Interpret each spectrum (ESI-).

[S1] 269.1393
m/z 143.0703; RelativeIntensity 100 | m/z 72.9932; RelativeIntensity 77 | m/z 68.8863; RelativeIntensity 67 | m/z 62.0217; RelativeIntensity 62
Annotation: Ion formula probably C14H21O5-. A better scan would help confirm this. The spectrum may be mixed. Retention 19.4 min. CE 30.

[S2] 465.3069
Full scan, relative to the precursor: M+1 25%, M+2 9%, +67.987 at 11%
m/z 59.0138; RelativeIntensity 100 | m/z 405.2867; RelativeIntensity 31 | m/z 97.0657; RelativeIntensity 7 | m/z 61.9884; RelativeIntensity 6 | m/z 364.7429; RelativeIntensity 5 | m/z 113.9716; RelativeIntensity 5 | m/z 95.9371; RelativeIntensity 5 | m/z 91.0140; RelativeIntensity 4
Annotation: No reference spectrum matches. Tentative formulas, best first: C23H45O9- 0.81; C24H41N4O5- 0.16. Neutral losses: C2H4O2 to 405.2867. Retention 19.4 min. CE 30.

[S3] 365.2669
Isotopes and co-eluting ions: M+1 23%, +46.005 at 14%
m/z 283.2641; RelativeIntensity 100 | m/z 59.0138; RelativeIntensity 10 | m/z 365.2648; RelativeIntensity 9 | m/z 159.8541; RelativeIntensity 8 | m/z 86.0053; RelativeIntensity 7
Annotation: Ion formula probably C20H38NaO4-. Another ion of the same compound would help confirm this. Retention 19.4 min. CE 30.

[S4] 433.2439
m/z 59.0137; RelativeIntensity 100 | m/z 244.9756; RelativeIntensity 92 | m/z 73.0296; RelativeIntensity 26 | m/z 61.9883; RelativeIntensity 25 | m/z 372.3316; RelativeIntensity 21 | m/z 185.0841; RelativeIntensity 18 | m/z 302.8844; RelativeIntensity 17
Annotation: Ion formula probably C21H37O9-. A better scan would help confirm this. Much of the strong signal is not assigned to this ion. The spectrum may be mixed. Retention 19.5 min. CE 30.

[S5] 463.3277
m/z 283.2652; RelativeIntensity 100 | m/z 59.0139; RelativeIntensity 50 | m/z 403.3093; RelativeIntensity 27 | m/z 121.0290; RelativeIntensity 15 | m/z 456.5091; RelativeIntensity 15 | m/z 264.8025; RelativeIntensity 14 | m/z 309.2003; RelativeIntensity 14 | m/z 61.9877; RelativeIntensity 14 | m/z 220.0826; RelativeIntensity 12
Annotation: Ion formula C24H47O8-; adduct and structure open. Another ion of the same compound would help confirm this. The spectrum may be mixed. Retention 19.4 min. CE 30.

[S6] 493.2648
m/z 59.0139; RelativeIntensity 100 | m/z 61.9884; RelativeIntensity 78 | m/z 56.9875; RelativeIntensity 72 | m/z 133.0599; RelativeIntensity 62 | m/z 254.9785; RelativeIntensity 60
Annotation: Ion formula probably C23H41O11-. Another ion of the same compound would help confirm this. The spectrum may be mixed. Retention 19.5 min. CE 30.

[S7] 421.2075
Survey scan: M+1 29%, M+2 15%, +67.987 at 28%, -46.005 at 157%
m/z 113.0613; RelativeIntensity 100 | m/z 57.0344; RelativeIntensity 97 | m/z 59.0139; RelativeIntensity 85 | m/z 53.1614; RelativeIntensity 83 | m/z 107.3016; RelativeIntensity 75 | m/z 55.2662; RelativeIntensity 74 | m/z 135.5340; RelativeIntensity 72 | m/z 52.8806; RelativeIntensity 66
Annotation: Ion formula probably C19H33O10-. Much of the strong signal is not assigned to this ion. Retention 19.5 min. CE 30.

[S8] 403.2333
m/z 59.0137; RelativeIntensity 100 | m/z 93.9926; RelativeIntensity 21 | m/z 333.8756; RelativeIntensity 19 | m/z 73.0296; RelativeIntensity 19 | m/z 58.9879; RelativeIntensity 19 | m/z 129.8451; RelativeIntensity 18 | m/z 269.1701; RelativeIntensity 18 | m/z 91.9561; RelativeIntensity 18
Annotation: Ion formula probably C20H35O8-. The spectrum may be mixed. Retention 19.4 min. CE 30.

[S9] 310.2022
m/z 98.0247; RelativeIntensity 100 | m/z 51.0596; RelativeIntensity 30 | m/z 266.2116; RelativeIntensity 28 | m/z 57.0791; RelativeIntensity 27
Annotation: Ion formula probably C17H28NO4-. Retention 19.4 min. CE 30.

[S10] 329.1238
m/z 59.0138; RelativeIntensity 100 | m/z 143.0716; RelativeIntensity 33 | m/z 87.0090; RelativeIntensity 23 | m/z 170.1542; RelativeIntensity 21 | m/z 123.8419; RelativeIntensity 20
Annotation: Ion formula probably C15H21O8-. The spectrum may be mixed. Retention 19.4 min. CE 30.

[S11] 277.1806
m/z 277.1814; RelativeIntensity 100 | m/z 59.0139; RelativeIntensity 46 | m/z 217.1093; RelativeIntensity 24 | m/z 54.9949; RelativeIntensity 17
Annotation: C17H25O3-; most likely C17H26O3 as [M-H]-. No structure assigned. The spectrum may be mixed. Retention 19.4 min. CE 30.

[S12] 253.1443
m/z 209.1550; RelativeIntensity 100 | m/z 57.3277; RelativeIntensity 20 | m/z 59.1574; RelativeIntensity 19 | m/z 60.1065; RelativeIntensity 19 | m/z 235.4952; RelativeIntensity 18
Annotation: C14H21O4-; most likely C14H22O4 as [M-H]-. No structure assigned. A better scan would help confirm this. The spectrum may be mixed. Retention 19.4 min. CE 30.
Chance of each structure for C14H22O4 [M-H]-: C=C1C(=O)OC(CCCCCCCC)C1C(=O)O: 25%; not listed: 75%

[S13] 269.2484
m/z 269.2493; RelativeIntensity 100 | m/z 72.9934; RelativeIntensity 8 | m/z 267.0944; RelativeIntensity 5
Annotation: Ion formula probably C17H33O2-. A better scan would help confirm this. The spectrum may be mixed. Retention 19.5 min. CE 30.

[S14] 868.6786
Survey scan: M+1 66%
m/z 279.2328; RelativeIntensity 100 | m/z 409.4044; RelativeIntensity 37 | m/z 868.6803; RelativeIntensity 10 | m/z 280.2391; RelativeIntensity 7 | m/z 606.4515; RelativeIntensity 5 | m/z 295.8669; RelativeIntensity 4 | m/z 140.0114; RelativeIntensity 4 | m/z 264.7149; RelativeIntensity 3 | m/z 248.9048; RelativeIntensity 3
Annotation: Ion formula probably C50H95NO8P-. Retention 19.4 min. CE 30.

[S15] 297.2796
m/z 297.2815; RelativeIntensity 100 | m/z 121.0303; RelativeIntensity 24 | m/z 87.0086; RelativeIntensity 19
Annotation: Ion formula probably C19H37O2-. A better scan would help confirm this. The spectrum may be mixed. Retention 19.5 min. CE 30.

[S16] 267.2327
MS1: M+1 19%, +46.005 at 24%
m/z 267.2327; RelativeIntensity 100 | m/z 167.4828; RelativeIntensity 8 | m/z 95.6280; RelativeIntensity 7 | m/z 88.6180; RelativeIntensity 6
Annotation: Ion formula probably C17H31O2-. Another ion of the same compound would help confirm this. Retention 19.5 min. CE 30.

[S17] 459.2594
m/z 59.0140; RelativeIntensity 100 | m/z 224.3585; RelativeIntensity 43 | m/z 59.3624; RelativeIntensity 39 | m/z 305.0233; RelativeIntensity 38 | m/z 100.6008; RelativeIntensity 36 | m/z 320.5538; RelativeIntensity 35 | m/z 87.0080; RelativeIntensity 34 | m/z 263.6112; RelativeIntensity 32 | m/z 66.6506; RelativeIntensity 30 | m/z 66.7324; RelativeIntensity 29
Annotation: Ion formula probably C23H39O9-. Much of the strong signal is not assigned to this ion. The spectrum may be mixed. Retention 19.4 min. CE 30.

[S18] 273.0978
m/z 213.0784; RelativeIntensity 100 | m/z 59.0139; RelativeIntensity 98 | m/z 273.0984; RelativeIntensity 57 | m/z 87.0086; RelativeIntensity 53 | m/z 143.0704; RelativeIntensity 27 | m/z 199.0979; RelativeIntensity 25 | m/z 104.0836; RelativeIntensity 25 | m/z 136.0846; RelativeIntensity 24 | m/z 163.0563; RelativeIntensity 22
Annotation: Ion formula C12H17O7-; adduct and structure open. The spectrum may be mixed. Retention 19.4 min. CE 30.

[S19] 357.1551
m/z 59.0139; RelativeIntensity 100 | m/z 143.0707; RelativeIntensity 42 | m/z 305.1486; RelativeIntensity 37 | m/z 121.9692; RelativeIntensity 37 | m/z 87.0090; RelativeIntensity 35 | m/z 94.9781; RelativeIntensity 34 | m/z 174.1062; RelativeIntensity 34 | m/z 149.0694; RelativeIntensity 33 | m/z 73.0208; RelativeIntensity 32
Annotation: Ion formula C17H25O8-; adduct and structure open. A better scan would help confirm this. The spectrum may be mixed. Retention 19.4 min. CE 30.

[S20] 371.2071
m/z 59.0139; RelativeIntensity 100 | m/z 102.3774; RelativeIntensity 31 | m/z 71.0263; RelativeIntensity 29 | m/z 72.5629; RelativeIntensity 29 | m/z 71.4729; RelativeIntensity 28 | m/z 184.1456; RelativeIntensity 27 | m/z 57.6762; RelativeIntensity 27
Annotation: Ion formula C19H31O7-; adduct and structure open. Much of the strong signal is not assigned to this ion. The spectrum may be mixed. Retention 19.4 min. CE 30.

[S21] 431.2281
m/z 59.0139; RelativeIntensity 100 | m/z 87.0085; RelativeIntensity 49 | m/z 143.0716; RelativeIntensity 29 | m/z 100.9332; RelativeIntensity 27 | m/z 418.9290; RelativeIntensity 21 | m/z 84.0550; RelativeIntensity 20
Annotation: Ion formula probably C21H35O9-. The spectrum may be mixed. Retention 19.4 min. CE 30.

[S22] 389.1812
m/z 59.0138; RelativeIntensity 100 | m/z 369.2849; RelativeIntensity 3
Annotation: Ion formula probably C18H29O9-. The spectrum may be mixed. Retention 19.4 min. CE 30.

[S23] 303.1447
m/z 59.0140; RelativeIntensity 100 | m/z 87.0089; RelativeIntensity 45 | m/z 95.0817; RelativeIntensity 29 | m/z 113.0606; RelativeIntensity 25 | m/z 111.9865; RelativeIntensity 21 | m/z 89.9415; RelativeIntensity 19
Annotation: Ion formula probably C14H23O7-. The spectrum may be mixed. Retention 19.5 min. CE 30.

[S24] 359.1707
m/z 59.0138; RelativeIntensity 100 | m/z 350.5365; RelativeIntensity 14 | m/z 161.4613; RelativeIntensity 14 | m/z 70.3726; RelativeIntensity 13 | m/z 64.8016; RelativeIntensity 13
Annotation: Ion formula C17H27O8-; adduct and structure open. A better scan would help confirm this. The spectrum may be mixed. Retention 19.4 min. CE 30.

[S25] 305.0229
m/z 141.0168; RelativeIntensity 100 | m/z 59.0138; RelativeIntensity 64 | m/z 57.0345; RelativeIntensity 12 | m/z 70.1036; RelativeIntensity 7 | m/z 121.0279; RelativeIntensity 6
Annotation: Probably not a sample metabolite as such: salt cluster ion, C8H12O8Na3-. The spectrum may be mixed. Retention 19.4 min. CE 30.

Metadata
Species: Caenorhabditis elegans
Mass spectrometer: Thermo Orbitrap ID-X Tribrid
Preparation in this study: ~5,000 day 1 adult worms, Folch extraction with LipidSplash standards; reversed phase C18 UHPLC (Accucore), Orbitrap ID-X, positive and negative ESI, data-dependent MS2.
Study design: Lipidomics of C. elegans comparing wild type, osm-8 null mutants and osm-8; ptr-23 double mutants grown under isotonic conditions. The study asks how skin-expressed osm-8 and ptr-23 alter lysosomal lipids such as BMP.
Material: whole worms (day 1 adults)
Method: negative mode lipidomics, C18
Time: day 1 adult
Genotype: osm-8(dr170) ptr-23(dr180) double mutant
Medium: NGM plates with OP50, 51 mM NaCl
Title: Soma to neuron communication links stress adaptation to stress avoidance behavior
